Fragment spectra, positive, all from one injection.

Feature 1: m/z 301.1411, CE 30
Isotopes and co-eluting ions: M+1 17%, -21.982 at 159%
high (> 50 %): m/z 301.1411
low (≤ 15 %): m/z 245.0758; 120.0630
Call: Tentative composition C16H22NaO4+. This scan alone may not settle the call. tR 129 s.

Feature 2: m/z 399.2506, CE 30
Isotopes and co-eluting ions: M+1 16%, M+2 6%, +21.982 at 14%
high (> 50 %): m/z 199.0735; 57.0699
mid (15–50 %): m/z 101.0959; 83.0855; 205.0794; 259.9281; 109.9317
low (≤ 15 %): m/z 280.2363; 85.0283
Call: Main product ions: 199.0735 C6H16O5P+, 101.0959 C6H13O+, 85.0283 C4H5O2+, 83.0855 C6H11+, 57.0699 C4H9+. Tentatively Tri(butoxyethyl)phosphate, CCCCOCCOP(=O)(OCCOCCCC)OCCOCCCC (C18H39O7P, [M+H]+). Estimated probability 0.63. tR 129 s.
Chance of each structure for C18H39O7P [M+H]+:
Tri(butoxyethyl)phosphate, CCCCOCCOP(=O)(OCCOCCCC)OCCOCCCC: 63%
tris(4-ethoxybutyl) phosphate, CCOCCCCOP(=O)(OCCCCOCC)OCCCCOCC: 4%
tris(3-hydroxyhexyl) phosphate, CCCC(O)CCOP(=O)(OCCC(O)CCC)OCCC(O)CCC: 3%
none of these: 30%

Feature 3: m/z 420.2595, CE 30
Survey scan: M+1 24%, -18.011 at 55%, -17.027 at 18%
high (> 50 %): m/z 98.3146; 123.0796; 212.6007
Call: Tentative composition C20H38NO8+. This scan alone may not settle the call. Much of the strong signal is not assigned to this ion. tR 129 s.

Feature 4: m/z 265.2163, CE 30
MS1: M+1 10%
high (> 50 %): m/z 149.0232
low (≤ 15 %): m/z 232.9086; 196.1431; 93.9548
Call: Tentative composition C17H29O2+. This scan alone may not settle the call. Much of the strong signal is not assigned to this ion. tR 129 s.

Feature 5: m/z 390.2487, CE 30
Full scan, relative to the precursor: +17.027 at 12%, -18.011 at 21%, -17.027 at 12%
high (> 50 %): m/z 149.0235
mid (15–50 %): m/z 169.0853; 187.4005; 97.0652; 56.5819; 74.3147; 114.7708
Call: Tentative composition C19H36NO7+. Estimated probability 0.52. tR 129 s.

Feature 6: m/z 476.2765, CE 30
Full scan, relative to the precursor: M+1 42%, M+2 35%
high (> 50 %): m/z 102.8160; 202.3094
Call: Tentative composition C23H43NO7P+. This scan alone may not settle the call. Much of the strong signal is not assigned to this ion. tR 129 s.

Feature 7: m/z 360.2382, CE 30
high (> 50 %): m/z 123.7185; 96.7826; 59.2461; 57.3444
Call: Tentative composition C18H34NO6+. This scan alone may not settle the call. Much of the strong signal is not assigned to this ion. The spectrum may be mixed. tR 129 s.

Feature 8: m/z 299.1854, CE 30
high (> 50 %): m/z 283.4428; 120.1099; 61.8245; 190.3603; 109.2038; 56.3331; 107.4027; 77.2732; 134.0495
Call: Tentative composition C16H27O5+. This ion alone may not settle the call. Much of the strong signal is not assigned to this ion. The spectrum may be mixed. tR 130 s.

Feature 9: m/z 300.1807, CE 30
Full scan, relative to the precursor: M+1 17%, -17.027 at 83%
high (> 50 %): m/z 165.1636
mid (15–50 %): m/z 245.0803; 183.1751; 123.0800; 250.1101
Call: Tentative composition C15H26NO5+. This scan alone may not settle the call. Estimated probability 0.88. tR 130 s.

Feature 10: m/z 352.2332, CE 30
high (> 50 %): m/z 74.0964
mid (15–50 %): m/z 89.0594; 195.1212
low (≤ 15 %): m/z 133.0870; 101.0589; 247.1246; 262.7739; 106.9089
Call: Tentative composition C16H34NO7+. This scan alone may not settle the call. Estimated probability 0.85. The spectrum may be mixed. tR 130 s.

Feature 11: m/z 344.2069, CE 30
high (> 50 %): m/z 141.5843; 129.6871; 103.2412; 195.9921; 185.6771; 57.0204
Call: Tentative composition C17H30NO6+. This ion alone may not settle the call. Much of the strong signal is not assigned to this ion. The spectrum may be mixed. tR 130 s.

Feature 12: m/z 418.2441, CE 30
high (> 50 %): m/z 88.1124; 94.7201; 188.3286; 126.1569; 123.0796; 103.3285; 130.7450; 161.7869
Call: Tentative composition C20H36NO8+. This scan alone may not settle the call. Much of the strong signal is not assigned to this ion. The spectrum may be mixed. tR 130 s.

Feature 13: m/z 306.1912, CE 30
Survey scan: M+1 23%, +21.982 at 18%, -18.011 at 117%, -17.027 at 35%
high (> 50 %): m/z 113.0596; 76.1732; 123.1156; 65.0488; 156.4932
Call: Tentative composition C14H28NO6+. This scan alone may not settle the call. Much of the strong signal is not assigned to this ion. tR 130 s.

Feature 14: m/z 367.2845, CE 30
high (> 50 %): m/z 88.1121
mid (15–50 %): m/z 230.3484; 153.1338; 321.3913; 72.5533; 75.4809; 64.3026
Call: Tentative composition C22H39O4+. This ion alone may not settle the call. Much of the strong signal is not assigned to this ion. The spectrum may be mixed. tR 130 s.

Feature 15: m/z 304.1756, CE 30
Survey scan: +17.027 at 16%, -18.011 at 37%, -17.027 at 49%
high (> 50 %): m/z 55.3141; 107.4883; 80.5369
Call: Composition C14H26NO6+; not identified further. This scan alone may not settle the call. Much of the strong signal is not assigned to this ion. tR 130 s.

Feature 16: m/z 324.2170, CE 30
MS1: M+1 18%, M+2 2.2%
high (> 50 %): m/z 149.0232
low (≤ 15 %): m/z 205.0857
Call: [M+NH4]+ of C18H26O4; a weak lead is 2-O-(3-methylbutyl) 1-O-pentyl benzene-1,2-dicarboxylate, CCCCCOC(=O)c1ccccc1C(=O)OCCC(C)C or something close to it. Estimated probability 0.51. tR 130 s.

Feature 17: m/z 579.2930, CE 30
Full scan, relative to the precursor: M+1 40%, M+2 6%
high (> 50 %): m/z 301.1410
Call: Tentative composition C32H44NaO8+. Estimated probability 0.86. tR 130 s.

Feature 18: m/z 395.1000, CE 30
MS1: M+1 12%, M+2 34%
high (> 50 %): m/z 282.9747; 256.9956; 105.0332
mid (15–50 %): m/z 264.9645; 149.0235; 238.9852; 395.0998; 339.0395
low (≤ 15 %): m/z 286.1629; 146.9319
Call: Formula candidates: C18H20ClN2O6+ (score 0.49, explains 83%). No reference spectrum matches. tR 130 s.

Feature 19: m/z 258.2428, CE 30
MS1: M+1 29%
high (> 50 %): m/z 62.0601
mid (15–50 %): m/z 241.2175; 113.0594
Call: C15H32NO2+; most likely C15H31NO2 as [M+H]+. No structure assigned. Estimated probability 0.97. tR 131 s.
Chance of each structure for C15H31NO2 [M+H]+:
NAE 13:0, CCCCCCCCCCCCC(=O)NCCO: 50%
2-aminoethyl tridecanoate, CCCCCCCCCCCCC(=O)OCCN: 3%
none of these: 47%

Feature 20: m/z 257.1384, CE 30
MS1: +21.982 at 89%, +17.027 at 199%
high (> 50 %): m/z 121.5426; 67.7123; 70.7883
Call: Tentative composition C13H21O5+. This ion alone may not settle the call. Much of the strong signal is not assigned to this ion. tR 131 s.

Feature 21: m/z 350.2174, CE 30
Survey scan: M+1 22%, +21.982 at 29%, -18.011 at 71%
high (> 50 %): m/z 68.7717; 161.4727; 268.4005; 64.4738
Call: Composition C16H32NO7+; not identified further. This scan alone may not settle the call. Much of the strong signal is not assigned to this ion. tR 131 s.

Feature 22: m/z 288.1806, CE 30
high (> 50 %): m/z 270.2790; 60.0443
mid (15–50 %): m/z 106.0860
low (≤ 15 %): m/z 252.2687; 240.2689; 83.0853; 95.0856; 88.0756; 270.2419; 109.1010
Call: Composition C14H26NO5+; not identified further. This scan alone may not settle the call. Much of the strong signal is not assigned to this ion. The spectrum may be mixed. tR 131 s.

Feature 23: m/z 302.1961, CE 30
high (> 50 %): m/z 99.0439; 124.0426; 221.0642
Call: Tentative composition C15H28NO5+. The spectrum may be mixed. tR 131 s.

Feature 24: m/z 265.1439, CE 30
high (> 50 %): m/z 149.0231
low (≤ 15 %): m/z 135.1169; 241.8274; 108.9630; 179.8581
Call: Small ions: 135.1169 C10H15+. Formula candidates: C15H21O4+ (score 0.36, explains 65%). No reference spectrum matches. The spectrum may be mixed. tR 131 s.

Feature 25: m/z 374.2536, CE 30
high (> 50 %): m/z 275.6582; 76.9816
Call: Composition C19H36NO6+; not identified further. This scan alone may not settle the call. Much of the strong signal is not assigned to this ion. The spectrum may be mixed. tR 131 s.

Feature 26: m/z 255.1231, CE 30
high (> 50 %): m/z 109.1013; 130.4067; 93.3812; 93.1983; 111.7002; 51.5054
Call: Tentative composition C13H19O5+. This scan alone may not settle the call. Much of the strong signal is not assigned to this ion. The spectrum may be mixed. tR 132 s.

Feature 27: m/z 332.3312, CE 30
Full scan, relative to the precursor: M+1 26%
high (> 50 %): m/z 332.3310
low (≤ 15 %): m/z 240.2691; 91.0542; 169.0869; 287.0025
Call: [M]+ of C23H42N; a weak lead is Benzyl-dimethyl-tetradecylammonium, CCCCCCCCCCCCCC[N+](C)(C)Cc1ccccc1 or something close to it. Estimated probability 0.67. tR 132 s.
Chance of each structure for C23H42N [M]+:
Benzyl-dimethyl-tetradecylammonium, CCCCCCCCCCCCCC[N+](C)(C)Cc1ccccc1: 32%
none of these: 68%

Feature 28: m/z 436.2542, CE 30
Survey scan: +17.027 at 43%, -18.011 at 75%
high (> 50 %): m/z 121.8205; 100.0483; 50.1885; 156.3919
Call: Tentative composition C20H38NO9+. This ion alone may not settle the call. Much of the strong signal is not assigned to this ion. tR 132 s.

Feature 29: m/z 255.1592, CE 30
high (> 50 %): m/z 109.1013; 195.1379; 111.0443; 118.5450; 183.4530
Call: Mass differences fit C2H4O2 to 195.1379, C6H10O4 to 109.1013. Assigned ions: 195.1379 C12H19O2+, 111.0443 C6H7O2+, 109.1013 C8H13+. Composition C14H23O4+; not identified further. Estimated probability 0.93. The spectrum may be mixed. tR 132 s.

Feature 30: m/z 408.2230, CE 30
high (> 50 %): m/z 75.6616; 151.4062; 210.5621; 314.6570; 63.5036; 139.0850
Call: Tentative composition C18H34NO9+. This ion alone may not settle the call. Much of the strong signal is not assigned to this ion. The spectrum may be mixed. tR 132 s.

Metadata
Organism: Caenorhabditis elegans
Acquired on: Thermo Orbitrap ID-X Tribrid
Run details: method: positive mode lipidomics, C18; time: day 1 adult; medium: NGM plates with OP50, 51 mM NaCl; genotype: osm-8(dr170) mutant; material: whole worms (day 1 adults); sample source: C.Elegans tissue
Title: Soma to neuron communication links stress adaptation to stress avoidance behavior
